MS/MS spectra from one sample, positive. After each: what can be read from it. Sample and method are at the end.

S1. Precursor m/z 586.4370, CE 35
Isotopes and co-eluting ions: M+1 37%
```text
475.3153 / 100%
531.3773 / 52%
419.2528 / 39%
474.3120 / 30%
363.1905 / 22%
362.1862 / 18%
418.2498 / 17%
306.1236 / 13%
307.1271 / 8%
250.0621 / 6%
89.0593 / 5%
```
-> Ion formula probably C36H61NO3P+. This scan alone may not settle the call. Much of the strong signal is not assigned to this ion. It comes off at 1.6 min.

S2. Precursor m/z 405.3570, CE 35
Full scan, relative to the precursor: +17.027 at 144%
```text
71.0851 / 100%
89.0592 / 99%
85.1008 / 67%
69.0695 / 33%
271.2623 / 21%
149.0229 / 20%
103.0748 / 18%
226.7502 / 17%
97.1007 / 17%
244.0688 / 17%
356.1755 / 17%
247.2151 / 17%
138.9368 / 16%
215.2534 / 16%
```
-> Candidate ion formulas, none certain: C23H49O5+ (score 0.33, explains 68%). It comes off at 1.7 min.

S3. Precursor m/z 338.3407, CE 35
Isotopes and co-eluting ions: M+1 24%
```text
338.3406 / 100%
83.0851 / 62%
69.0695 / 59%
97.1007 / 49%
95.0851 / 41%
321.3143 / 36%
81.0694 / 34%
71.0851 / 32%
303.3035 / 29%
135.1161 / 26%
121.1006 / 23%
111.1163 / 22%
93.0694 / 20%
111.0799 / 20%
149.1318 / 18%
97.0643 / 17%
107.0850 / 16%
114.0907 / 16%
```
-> Ion C22H44NO+, likely [M+H]+ of C22H43NO; structure open. Likely class: Fatty Acyls. It comes off at 1.7 min.
Peak assignments: 338.3406: C22H44NO+ (precursor); 321.3143: C22H41O+ (NH3 lost); 303.3035: C22H39+ (H2O + NH3 lost); 149.1318: C11H17+; 135.1161: C10H15+; 121.1006: C9H13+; 114.0907: C6H12NO+; 111.1163: C8H15+; 111.0799: C7H11O+; 107.0850: C8H11+; 97.1007: C7H13+; 97.0643: C6H9O+; 95.0851: C7H11+; 93.0694: C7H9+; 83.0851: C6H11+; 81.0694: C6H9+; 71.0851: C5H11+; 69.0695: C5H9+

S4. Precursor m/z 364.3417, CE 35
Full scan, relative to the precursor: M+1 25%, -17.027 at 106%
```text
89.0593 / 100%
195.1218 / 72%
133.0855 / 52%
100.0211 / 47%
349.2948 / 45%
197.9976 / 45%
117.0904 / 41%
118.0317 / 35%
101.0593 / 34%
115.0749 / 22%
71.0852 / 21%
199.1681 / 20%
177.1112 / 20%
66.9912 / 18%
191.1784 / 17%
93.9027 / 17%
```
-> Tentatively 2-[2-(2-tetradecoxyethoxy)ethoxy]ethanol, CCCCCCCCCCCCCCOCCOCCOCCO or a related isomer (C20H42O4, [M+NH4]+). Another ion of the same compound would help confirm this. It comes off at 1.7 min.
Peak assignments: 199.1681: C12H23O2+; 191.1784: C14H23+; 117.0904: C6H13O2+; 115.0749: C6H11O2+; 101.0593: C5H9O2+; 71.0852: C5H11+

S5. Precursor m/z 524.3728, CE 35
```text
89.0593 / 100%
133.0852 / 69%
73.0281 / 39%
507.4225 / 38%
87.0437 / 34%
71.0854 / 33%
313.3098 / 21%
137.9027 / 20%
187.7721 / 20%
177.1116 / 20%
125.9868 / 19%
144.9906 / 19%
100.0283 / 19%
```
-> Unassigned. The spectrum may be mixed. It comes off at 1.6 min.

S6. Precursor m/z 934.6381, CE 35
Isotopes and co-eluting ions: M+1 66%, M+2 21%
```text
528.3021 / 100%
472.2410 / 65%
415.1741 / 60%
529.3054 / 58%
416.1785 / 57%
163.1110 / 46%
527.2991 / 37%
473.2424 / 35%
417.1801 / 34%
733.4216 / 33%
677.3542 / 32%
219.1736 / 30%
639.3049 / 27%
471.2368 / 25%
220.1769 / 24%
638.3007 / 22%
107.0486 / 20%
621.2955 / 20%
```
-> Ion formula probably C56H88NO10+. This scan alone may not settle the call. It comes off at 1.6 min.

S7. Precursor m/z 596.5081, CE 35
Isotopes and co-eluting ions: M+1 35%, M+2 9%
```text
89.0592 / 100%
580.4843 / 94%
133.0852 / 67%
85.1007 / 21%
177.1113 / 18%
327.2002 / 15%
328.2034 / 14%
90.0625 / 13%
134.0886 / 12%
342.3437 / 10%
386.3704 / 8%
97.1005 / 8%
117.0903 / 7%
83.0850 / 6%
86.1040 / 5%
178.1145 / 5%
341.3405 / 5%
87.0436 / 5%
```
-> Tentatively CCCCCCCCCCCCCCCCCCOCCOCCOCCOCCOCCOCCOCCO or a related isomer (C32H66O8, [M+NH4]+). Likely class: Organooxygen compounds. It comes off at 1.8 min.
Peak assignments: 327.2002: C14H31O8+; 117.0903: C6H13O2+; 97.1005: C7H13+; 87.0436: C4H7O2+; 85.1007: C6H13+; 83.0850: C6H11+
Structure candidates for C32H66O8 [M+NH4]+, most likely first: CCCCCCCCCCCCCCCCCCOCCOCCOCCOCCOCCOCCOCCO, p=0.47; not listed, p=0.53

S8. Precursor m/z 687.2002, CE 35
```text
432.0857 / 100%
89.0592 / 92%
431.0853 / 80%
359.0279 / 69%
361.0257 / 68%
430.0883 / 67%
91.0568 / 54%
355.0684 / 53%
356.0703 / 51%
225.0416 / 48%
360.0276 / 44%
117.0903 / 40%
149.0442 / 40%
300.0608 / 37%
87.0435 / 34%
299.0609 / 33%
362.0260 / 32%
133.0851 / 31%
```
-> Not annotated. The spectrum may be mixed. It comes off at 1.6 min.

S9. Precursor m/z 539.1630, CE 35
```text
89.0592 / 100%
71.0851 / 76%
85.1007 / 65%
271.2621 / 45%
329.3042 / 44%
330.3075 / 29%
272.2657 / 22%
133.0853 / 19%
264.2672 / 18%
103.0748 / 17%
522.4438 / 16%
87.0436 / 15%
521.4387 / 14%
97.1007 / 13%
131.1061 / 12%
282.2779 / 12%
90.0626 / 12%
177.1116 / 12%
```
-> Unassigned. The spectrum may be mixed. It comes off at 1.7 min.

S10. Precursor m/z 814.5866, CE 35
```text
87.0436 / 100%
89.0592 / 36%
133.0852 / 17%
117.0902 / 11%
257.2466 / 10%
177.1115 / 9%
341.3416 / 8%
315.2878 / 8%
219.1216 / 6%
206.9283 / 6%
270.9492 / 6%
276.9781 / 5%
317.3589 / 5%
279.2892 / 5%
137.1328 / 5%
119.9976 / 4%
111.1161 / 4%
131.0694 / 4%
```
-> Unassigned. It comes off at 1.7 min.

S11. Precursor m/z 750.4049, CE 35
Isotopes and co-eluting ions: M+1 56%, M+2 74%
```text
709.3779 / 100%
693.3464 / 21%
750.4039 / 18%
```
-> Candidate ion formulas, none certain: C51H57ClNO2+ (score 0.11, explains 93%). It comes off at 1.6 min.

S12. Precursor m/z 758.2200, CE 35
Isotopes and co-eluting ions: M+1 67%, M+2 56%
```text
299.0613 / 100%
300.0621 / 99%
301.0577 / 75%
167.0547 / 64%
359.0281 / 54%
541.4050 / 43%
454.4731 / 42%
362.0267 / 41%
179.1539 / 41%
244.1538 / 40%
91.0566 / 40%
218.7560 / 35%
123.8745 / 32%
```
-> Reads as siloxane background ion. This scan alone may not settle the call. It comes off at 1.6 min.

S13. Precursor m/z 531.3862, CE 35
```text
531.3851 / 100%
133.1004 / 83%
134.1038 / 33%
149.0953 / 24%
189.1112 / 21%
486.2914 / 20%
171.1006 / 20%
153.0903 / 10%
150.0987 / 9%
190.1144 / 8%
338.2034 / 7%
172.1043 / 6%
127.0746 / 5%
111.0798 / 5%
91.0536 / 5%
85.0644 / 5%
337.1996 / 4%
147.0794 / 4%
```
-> No annotation. The spectrum may be mixed. It comes off at 1.8 min.

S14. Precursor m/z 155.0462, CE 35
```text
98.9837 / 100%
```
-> Ion C4H12O4P+, likely [M+H]+ of C4H11O4P; structure open. It comes off at 1.7 min.
Peak assignments: 98.9837: H4O4P+ (C4H8 lost)

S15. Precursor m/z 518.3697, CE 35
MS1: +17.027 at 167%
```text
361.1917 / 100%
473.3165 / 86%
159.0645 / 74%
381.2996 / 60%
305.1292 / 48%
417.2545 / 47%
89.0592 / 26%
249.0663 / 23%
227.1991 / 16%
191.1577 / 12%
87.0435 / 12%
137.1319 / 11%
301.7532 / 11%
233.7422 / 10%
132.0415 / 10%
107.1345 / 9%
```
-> No confident match or formula. It comes off at 1.7 min.

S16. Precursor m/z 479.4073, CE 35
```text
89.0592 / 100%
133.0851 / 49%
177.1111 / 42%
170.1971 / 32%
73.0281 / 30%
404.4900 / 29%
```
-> Ion formula probably C30H55O4+. This scan alone may not settle the call. It comes off at 1.8 min.
Peak assignments: 73.0281: C3H5O2+
Structure candidates for C30H54O4 [M+H]+, most likely first: 2-[2-(2-octadecoxyethoxy)ethoxy]ethoxybenzene, CCCCCCCCCCCCCCCCCCOCCOCCOCCOc1ccccc1, p=0.11; not listed, p=0.89

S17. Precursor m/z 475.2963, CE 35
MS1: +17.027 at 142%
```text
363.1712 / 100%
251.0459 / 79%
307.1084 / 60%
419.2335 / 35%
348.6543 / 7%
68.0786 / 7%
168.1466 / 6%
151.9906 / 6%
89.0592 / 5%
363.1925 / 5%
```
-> Tentatively bis(2,4-ditert-butylphenyl) hydrogen phosphate, CC(C)(C)c1ccc(OP(=O)(O)Oc2ccc(C(C)(C)C)cc2C(C)(C)C)c(C(C)(C)C)c1 (C28H43O4P, [M+H]+). It comes off at 1.6 min.
Peak assignments: 419.2335: C24H36O4P+ (C4H8 lost); 363.1712: C20H28O4P+; 307.1084: C16H20O4P+; 251.0459: C12H12O4P+
Structure candidates for C28H43O4P [M+H]+, most likely first: bis(2,4-ditert-butylphenyl) hydrogen phosphate, CC(C)(C)c1ccc(OP(=O)(O)Oc2ccc(C(C)(C)C)cc2C(C)(C)C)c(C(C)(C)C)c1, p=0.59; not listed, p=0.41

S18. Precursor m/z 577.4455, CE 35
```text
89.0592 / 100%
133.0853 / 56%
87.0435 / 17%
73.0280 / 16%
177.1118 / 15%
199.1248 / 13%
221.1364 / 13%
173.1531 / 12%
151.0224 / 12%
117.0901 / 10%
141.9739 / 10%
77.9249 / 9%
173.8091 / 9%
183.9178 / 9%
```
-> Unassigned. It comes off at 1.7 min.

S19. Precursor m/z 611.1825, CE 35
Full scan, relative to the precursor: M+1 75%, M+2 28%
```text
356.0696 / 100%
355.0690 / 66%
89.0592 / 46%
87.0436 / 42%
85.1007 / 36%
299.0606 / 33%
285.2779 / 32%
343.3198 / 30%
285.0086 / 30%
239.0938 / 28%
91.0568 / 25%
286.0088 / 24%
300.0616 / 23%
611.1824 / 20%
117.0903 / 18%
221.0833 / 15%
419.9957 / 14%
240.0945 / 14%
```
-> No confident match or formula. It comes off at 1.7 min.

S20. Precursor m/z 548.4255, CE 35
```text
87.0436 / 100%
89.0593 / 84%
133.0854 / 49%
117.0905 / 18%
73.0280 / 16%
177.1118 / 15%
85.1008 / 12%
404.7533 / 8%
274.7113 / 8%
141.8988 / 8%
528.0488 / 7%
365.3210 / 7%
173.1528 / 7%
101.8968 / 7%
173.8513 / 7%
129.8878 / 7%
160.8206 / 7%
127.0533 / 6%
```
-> No annotation. The spectrum may be mixed. It comes off at 1.7 min.

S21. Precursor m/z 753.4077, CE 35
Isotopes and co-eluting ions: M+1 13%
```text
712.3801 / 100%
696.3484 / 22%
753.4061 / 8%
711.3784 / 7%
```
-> Candidate ion formulas, none certain: C45H57N2O8+ (score 0.20, explains 76%). It comes off at 1.6 min.

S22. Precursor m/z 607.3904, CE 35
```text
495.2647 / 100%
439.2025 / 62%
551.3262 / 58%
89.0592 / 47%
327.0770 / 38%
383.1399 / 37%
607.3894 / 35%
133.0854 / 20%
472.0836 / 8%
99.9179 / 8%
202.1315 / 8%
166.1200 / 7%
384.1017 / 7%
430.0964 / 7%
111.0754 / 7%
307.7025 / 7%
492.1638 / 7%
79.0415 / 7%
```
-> Ion formula probably C38H56O4P+. The spectrum may be mixed. It comes off at 1.6 min.
Peak assignments: 607.3894: C38H56O4P+ (precursor); 551.3262: C34H48O4P+ (C4H8 lost); 495.2647: C30H40O4P+; 439.2025: C26H32O4P+; 383.1399: C22H24O4P+; 327.0770: C18H16O4P+

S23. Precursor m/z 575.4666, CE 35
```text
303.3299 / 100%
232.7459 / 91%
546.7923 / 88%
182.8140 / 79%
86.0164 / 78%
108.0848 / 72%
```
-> Ion formula probably C36H63O5+. This scan alone may not settle the call. It comes off at 1.7 min.

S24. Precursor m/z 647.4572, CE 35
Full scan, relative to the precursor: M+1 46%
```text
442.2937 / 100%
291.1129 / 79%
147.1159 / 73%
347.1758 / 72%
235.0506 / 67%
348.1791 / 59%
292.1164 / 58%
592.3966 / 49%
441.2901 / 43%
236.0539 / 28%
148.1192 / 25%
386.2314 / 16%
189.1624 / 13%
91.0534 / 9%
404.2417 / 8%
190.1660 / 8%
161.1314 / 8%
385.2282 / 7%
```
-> Ion formula probably C42H64O3P+. It comes off at 1.6 min.
Peak assignments: 347.1758: C20H28O3P+; 291.1129: C16H20O3P+; 235.0506: C12H12O3P+; 189.1624: C14H21+; 161.1314: C12H17+; 147.1159: C11H15+; 91.0534: C7H7+

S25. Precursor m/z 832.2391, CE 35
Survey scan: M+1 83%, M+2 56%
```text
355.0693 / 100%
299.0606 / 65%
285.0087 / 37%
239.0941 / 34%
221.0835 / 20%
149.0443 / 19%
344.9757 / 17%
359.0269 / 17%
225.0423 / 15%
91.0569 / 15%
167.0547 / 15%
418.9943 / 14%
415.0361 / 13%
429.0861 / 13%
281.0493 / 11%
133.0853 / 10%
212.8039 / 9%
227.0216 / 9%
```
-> No annotation. It comes off at 1.6 min.

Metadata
Species: Homo sapiens
Acquired on: Obitrap ID-X Tribrid
Time: 834 days post-mortem
Clinical group: deceased body donor
Material: tibial bone
Method: HILIC, positive ESI, metabolomics
Decomposition stage: Skeletonised
Title: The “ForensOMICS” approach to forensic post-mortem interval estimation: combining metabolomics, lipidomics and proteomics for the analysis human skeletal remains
